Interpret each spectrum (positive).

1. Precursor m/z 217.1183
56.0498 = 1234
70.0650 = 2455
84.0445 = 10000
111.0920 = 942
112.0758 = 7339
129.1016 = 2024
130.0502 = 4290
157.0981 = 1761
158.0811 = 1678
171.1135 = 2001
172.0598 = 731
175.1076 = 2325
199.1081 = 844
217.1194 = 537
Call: Low-mass fragments fit 158.0811 C7H12NO3+, 130.0502 C5H8NO3+, 112.0758 C6H10NO+, 111.0920 C6H11N2+, 84.0445 C4H6NO+, 70.0650 C4H8N+, 56.0498 C3H6N+. It comes off at 440 s.

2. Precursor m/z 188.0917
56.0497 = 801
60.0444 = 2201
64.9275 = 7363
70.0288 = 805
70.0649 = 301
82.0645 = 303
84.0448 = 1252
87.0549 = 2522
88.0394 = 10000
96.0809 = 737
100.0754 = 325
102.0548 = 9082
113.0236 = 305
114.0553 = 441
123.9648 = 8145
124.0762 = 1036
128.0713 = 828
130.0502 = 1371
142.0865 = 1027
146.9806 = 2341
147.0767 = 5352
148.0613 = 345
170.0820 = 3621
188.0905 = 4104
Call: Low-mass fragments fit 147.0767 C5H11N2O3+, 142.0865 C7H12NO2+, 130.0502 C5H8NO3+, 124.0762 C7H10NO+, 102.0548 C4H8NO2+, 96.0809 C6H10N+, 88.0394 C3H6NO2+, 84.0448 C4H6NO+, 70.0288 C3H4NO+, 60.0444 C2H6NO+, 56.0497 C3H6N+. It comes off at 442 s.

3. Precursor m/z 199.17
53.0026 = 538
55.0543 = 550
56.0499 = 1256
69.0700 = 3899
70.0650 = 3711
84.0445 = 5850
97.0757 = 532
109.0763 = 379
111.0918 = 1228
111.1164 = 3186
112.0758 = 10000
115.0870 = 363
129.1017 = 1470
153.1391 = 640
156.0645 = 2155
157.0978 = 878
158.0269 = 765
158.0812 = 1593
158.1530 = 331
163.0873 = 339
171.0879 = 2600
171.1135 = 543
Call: Low-mass fragments fit 153.1391 C9H17N2+, 111.1164 C8H15+, 69.0700 C5H9+, 55.0543 C4H7+. It comes off at 441 s.

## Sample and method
Species: Homo sapiens
MS platform: Q Exactive
Run details: material: urine; extract: chloroform/methanol/water (1:3:1); method: pHILIC, Q Exactive, positive mode MS/MS; clinical group: resistant hypertension patients; smoking: NonSmoker
Data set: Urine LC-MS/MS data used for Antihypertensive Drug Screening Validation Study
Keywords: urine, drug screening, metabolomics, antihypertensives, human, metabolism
